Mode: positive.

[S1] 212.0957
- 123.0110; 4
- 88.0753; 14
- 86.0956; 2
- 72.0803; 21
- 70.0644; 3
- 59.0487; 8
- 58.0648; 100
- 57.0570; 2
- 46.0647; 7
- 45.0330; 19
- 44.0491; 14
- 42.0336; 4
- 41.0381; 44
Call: Likely C[N+](C)(CCO)CCCS(=O)(=O)[O-] (C7H18NO4S, [M]+). Estimated probability 0.81. Observed at 12.1 min.
Candidates for C7H17NO4S [M]+, with the chance of each: C[N+](C)(CCO)CCCS(=O)(=O)[O-] 0.81; none of these 0.19
Peak assignments: 88.0753 C4H10NO+; 72.0803 C4H10N+; 59.0487 C3H7O+; 58.0648 C3H8N+ dimethyliminium; 46.0647 C2H8N+; 45.0330 C2H5O+; 44.0491 C2H6N+; 41.0381 C3H5+

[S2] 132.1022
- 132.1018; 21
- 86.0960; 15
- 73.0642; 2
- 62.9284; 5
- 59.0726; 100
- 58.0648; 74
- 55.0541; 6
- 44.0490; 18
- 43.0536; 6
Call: Tentatively Leucine, CC(C)CC(N)C(=O)O or a related isomer (C6H13NO2, [M+H]+). Likely class: Carboxylic acids and derivatives. Estimated probability 0.58. Observed at 11.5 min.
Candidates for C6H13NO2 [M+H]+, with the chance of each: Leucine, CC(C)CC(N)C(=O)O 0.58; none of these 0.42
Peak assignments: 132.1018 precursor; 86.0960 C5H12N+ loss of CH2O2; 58.0648 C3H8N+ loss of C3H6O2; 55.0541 C4H7+ loss of C2H7NO2; 44.0490 C2H6N+ loss of C4H8O2; 43.0536 C3H7+ loss of C3H7NO2

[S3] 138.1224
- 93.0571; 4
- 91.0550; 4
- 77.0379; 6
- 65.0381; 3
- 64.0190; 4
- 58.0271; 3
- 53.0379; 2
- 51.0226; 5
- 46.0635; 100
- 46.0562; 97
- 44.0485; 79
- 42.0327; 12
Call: No confident formula. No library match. Observed at 11.7 min.

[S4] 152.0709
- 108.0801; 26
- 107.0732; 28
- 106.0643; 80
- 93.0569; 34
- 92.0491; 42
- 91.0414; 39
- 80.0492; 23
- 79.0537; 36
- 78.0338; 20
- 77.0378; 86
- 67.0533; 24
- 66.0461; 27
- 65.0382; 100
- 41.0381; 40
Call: Likely formula C8H9NO2 ([M+H]+, ion C8H10NO2+). Likely class: Pyridines and derivatives. Estimated probability 0.77. Observed at 11.9 min.
Candidates for C8H9NO2 [M+H]+, with the chance of each: 2,6-dimethylpyridine-3-carboxylic acid, Cc1ccc(C(=O)O)c(C)n1 0.10; none of these 0.90
Peak assignments: 108.0801 C7H10N+ loss of CO2; 107.0732 C7H9N+•; 106.0643 C7H8N+ loss of CH2O2; 93.0569 C6H7N+•; 92.0491 C6H6N+ loss of C2H4O2; 91.0414 C6H5N+•; 80.0492 C5H6N+ loss of C3H4O2; 79.0537 C6H7+ loss of C2H3NO2; 78.0338 C5H4N+ loss of C3H6O2; 77.0378 C6H5+ loss of C2H5NO2; 67.0533 C5H7+ loss of C3H3NO2; 65.0382 C5H5+ loss of C3H5NO2; 41.0381 C3H5+

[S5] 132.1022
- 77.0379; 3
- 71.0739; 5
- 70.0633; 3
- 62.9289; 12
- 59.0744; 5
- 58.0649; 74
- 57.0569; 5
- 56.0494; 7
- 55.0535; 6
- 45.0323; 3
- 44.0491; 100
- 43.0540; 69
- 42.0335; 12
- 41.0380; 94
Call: [M+H]+ of C6H13NO2; probably Leucine, CC(C)CC(N)C(=O)O or a near isomer. Likely class: Carboxylic acids and derivatives. Estimated probability 0.72. Observed at 12.0 min.
Candidates for C6H13NO2 [M+H]+, with the chance of each: Leucine, CC(C)CC(N)C(=O)O 0.72; Norleucine, CCCCC(N)C(=O)O 0.03; none of these 0.25
Peak assignments: 58.0649 C3H8N+ loss of C3H6O2; 56.0494 C3H6N+ loss of C3H8O2; 55.0535 C4H7+ loss of C2H7NO2; 44.0491 C2H6N+ loss of C4H8O2; 43.0540 C3H7+ loss of C3H7NO2; 42.0335 C2H4N+ loss of C4H10O2; 41.0380 C3H5+ loss of C3H9NO2

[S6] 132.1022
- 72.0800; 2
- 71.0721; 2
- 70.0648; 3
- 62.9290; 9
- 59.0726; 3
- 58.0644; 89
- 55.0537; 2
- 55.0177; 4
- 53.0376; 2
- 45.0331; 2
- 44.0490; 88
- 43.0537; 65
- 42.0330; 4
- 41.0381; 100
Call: [M+H]+ of C6H13NO2; probably Leucine, CC(C)CC(N)C(=O)O or a near isomer. Likely class: Carboxylic acids and derivatives. Estimated probability 0.72. Observed at 12.0 min.
Candidates for C6H13NO2 [M+H]+, with the chance of each: Leucine, CC(C)CC(N)C(=O)O 0.72; Norleucine, CCCCC(N)C(=O)O 0.03; none of these 0.25
Peak assignments: 58.0644 C3H8N+ loss of C3H6O2; 55.0177 C3H3O+ loss of C3H11NO; 44.0490 C2H6N+ loss of C4H8O2; 43.0537 C3H7+ loss of C3H7NO2; 42.0330 C2H4N+ loss of C4H10O2; 41.0381 C3H5+ loss of C3H9NO2

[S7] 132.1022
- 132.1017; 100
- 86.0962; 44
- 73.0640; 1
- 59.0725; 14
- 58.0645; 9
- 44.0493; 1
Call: Tentatively Leucine, CC(C)CC(N)C(=O)O or a related isomer (C6H13NO2, [M+H]+). Likely class: Carboxylic acids and derivatives. Estimated probability 0.58. Observed at 11.5 min.
Candidates for C6H13NO2 [M+H]+, with the chance of each: Leucine, CC(C)CC(N)C(=O)O 0.58; none of these 0.42
Peak assignments: 132.1017 precursor; 86.0962 C5H12N+ loss of CH2O2; 58.0645 C3H8N+ loss of C3H6O2

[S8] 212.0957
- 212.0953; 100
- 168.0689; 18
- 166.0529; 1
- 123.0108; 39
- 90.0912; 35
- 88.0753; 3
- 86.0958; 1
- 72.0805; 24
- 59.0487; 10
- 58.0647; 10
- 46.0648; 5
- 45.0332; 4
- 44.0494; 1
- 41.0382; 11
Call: Composition C7H18NO4S+; not identified further. Likely class: Organic sulfonic acids and derivatives. Estimated probability 1.00. Observed at 11.7 min.
Candidates for C7H17NO4S [M+H]+, with the chance of each: C[N+](C)(CCO)CCCS(=O)(=O)[O-] 0.30; none of these 0.70
Peak assignments: 212.0953 precursor; 168.0689 C5H14NO3S+ loss of C2H4O; 123.0108 C3H7O3S+ loss of C4H11NO; 90.0912 C4H12NO+; 88.0753 C4H10NO+; 72.0805 C4H10N+; 59.0487 C3H7O+; 58.0647 C3H8N+; 46.0648 C2H8N+; 45.0332 C2H5O+; 41.0382 C3H5+

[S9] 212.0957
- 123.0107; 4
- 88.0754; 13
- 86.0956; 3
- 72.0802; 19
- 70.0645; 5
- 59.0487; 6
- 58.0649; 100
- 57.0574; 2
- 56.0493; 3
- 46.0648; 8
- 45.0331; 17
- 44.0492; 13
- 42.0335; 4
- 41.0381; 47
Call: Likely C[N+](C)(CCO)CCCS(=O)(=O)[O-] (C7H18NO4S, [M]+). Estimated probability 0.81. Observed at 11.6 min.
Candidates for C7H17NO4S [M]+, with the chance of each: C[N+](C)(CCO)CCCS(=O)(=O)[O-] 0.81; none of these 0.19
Peak assignments: 123.0107 C3H7O3S+ loss of C4H11NO; 88.0754 C4H10NO+; 72.0802 C4H10N+; 70.0645 C4H8N+; 59.0487 C3H7O+; 58.0649 C3H8N+ dimethyliminium; 46.0648 C2H8N+; 45.0331 C2H5O+; 44.0492 C2H6N+; 42.0335 C2H4N+; 41.0381 C3H5+

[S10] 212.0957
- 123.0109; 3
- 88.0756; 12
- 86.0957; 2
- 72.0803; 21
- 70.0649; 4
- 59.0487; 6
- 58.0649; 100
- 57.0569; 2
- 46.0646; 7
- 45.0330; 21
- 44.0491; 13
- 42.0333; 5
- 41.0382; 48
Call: Likely C[N+](C)(CCO)CCCS(=O)(=O)[O-] (C7H18NO4S, [M]+). Likely class: Organic sulfonic acids and derivatives. Estimated probability 0.81. Observed at 11.7 min.
Candidates for C7H17NO4S [M]+, with the chance of each: C[N+](C)(CCO)CCCS(=O)(=O)[O-] 0.81; none of these 0.19
Peak assignments: 88.0756 C4H10NO+; 72.0803 C4H10N+; 70.0649 C4H8N+; 59.0487 C3H7O+; 58.0649 C3H8N+ dimethyliminium; 46.0646 C2H8N+; 45.0330 C2H5O+; 44.0491 C2H6N+; 42.0333 C2H4N+; 41.0382 C3H5+

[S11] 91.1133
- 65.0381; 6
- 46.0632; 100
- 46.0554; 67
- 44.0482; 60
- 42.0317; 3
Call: The ion at 46.0632 would be the monomer if this is a proton-bound dimer. Precursor loses C2H7N to 46.0554. No confident formula. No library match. Observed at 11.8 min.

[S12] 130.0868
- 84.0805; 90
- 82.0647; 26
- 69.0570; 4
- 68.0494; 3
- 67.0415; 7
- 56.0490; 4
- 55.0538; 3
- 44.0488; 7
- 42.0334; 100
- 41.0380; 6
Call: [M+H]+ of C6H11NO2; best candidate, uncertain: N-Methyl-L-proline, CN1CCCC1C(=O)O. Estimated probability 0.54. Observed at 12.1 min.
Candidates for C6H11NO2 [M+H]+, with the chance of each: N-Methyl-L-proline, CN1CCCC1C(=O)O 0.54; none of these 0.46
Peak assignments: 84.0805 C5H10N+ loss of CH2O2; 82.0647 C5H8N+ loss of CH4O2; 44.0488 C2H6N+ loss of C4H6O2; 42.0334 C2H4N+ loss of C4H8O2; 41.0380 C3H5+ loss of C3H7NO2

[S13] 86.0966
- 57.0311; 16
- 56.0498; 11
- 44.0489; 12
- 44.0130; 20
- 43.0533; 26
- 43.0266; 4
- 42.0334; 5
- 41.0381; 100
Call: Likely formula C5H11N ([M+H]+, ion C5H12N+). Estimated probability 0.81. Observed at 11.8 min.
Candidates for C5H11N [M+H]+, with the chance of each: 1-propylaziridine, CCCN1CC1 0.05; 3-methylbutan-1-imine, CC(C)CC=N 0.05; pentan-2-imine, CCCC(C)=N 0.04; none of these 0.86
Peak assignments: 56.0498 C3H6N+ loss of C2H6; 44.0489 C2H6N+ loss of C3H6; 43.0533 C3H7+ loss of C2H5N; 42.0334 C2H4N+ loss of C3H8; 41.0381 C3H5+ loss of C2H7N

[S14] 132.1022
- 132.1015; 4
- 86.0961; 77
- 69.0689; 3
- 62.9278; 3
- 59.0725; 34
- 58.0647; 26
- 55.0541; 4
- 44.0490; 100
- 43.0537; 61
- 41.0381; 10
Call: Tentatively Leucine, CC(C)CC(N)C(=O)O or a related isomer (C6H13NO2, [M+H]+). Likely class: Carboxylic acids and derivatives. Estimated probability 0.61. Observed at 12.0 min.
Candidates for C6H13NO2 [M+H]+, with the chance of each: Leucine, CC(C)CC(N)C(=O)O 0.61; none of these 0.39
Peak assignments: 132.1015 precursor; 86.0961 C5H12N+ loss of CH2O2; 58.0647 C3H8N+ loss of C3H6O2; 44.0490 C2H6N+ loss of C4H8O2; 43.0537 C3H7+ loss of C3H7NO2; 41.0381 C3H5+ loss of C3H9NO2

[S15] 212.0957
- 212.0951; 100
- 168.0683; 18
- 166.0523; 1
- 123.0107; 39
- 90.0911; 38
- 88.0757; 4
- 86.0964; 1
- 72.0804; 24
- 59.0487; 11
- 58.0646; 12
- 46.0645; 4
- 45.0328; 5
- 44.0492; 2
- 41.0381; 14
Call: Composition C7H18NO4S+; not identified further. Likely class: Organic sulfonic acids and derivatives. Estimated probability 1.00. Observed at 12.2 min.
Candidates for C7H17NO4S [M+H]+, with the chance of each: C[N+](C)(CCO)CCCS(=O)(=O)[O-] 0.30; none of these 0.70
Peak assignments: 212.0951 precursor; 168.0683 C5H14NO3S+ loss of C2H4O; 123.0107 C3H7O3S+ loss of C4H11NO; 90.0911 C4H12NO+; 88.0757 C4H10NO+; 72.0804 C4H10N+; 59.0487 C3H7O+; 58.0646 C3H8N+; 46.0645 C2H8N+; 45.0328 C2H5O+; 44.0492 C2H6N+; 41.0381 C3H5+

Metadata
Sample origin: Mus musculus
Instrument: Agilent 6545 series quadrupole
Strain: C57BL/6
Treatment: naive, no treatment
Material: feces
Mouse group: A
Time: day 0
Title: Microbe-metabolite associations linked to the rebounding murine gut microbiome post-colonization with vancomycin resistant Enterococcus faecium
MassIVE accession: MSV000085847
